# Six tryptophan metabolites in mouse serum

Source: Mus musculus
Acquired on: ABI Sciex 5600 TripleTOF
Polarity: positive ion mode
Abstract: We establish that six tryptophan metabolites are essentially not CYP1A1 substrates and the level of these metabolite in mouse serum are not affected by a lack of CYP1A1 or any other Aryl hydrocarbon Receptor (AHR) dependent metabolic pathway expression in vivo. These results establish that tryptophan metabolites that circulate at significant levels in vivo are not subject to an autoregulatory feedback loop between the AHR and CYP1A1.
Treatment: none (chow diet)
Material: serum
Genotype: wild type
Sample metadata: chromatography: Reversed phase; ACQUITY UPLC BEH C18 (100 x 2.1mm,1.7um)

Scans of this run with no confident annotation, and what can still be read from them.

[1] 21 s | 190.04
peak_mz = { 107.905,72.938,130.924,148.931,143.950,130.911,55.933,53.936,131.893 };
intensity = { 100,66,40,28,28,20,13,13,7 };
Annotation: Likely inorganic or metal-containing ion.

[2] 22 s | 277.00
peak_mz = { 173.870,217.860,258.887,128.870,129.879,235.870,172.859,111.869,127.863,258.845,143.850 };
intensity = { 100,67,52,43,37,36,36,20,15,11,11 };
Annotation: Likely inorganic or metal-containing ion.

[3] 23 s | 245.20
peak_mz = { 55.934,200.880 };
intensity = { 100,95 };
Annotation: Likely inorganic or metal-containing ion. This scan alone may not settle the call.

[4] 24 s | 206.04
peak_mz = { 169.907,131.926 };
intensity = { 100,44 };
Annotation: Likely inorganic or metal-containing ion. This scan alone may not settle the call.

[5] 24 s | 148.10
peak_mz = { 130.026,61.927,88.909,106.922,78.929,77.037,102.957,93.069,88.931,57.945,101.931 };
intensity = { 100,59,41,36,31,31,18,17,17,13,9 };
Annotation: Likely inorganic or metal-containing ion. This scan alone may not settle the call.

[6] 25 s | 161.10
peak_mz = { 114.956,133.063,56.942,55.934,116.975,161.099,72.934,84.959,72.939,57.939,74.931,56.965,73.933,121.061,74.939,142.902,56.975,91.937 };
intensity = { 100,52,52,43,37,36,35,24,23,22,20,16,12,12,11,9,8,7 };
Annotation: Likely inorganic or metal-containing ion.

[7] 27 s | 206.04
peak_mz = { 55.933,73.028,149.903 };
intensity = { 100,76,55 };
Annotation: Likely inorganic or metal-containing ion. This scan alone may not settle the call.

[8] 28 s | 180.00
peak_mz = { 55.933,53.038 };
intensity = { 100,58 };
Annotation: Likely inorganic or metal-containing ion. This scan alone may not settle the call.

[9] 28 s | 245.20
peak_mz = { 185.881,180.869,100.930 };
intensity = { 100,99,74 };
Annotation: Likely inorganic or metal-containing ion. This scan alone may not settle the call.

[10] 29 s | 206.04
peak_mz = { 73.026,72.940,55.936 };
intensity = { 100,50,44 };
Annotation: Likely inorganic or metal-containing ion. This scan alone may not settle the call.

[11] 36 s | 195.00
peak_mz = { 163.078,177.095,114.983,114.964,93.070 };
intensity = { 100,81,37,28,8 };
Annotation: Likely inorganic or metal-containing ion. This scan alone may not settle the call.

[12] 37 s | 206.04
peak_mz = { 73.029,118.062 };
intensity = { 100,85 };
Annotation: Likely inorganic or metal-containing ion. This scan alone may not settle the call.

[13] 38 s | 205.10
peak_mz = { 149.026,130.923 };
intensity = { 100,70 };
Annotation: Likely inorganic or metal-containing ion. This scan alone may not settle the call.

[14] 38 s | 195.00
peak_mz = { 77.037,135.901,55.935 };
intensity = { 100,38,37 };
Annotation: Likely inorganic or metal-containing ion. This scan alone may not settle the call.

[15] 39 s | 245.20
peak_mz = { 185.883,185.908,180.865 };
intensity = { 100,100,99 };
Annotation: Likely inorganic or metal-containing ion. This scan alone may not settle the call.

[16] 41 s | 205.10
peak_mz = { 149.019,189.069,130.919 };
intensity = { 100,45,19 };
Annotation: Likely inorganic or metal-containing ion. This scan alone may not settle the call.

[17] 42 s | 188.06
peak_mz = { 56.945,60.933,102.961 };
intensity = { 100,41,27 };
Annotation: Likely inorganic or metal-containing ion. This scan alone may not settle the call.

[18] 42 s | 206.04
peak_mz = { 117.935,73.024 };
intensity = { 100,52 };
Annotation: Likely inorganic or metal-containing ion. This scan alone may not settle the call.

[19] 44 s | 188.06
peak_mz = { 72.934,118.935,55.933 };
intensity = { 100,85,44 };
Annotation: Likely inorganic or metal-containing ion. This scan alone may not settle the call.

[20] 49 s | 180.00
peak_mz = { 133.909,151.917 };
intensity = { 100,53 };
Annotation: Likely inorganic or metal-containing ion.

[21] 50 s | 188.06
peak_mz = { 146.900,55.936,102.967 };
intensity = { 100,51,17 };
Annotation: Likely inorganic or metal-containing ion. This scan alone may not settle the call.

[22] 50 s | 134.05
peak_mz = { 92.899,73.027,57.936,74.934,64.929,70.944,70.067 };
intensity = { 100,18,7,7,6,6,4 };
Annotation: Likely inorganic or metal-containing ion. This scan alone may not settle the call.
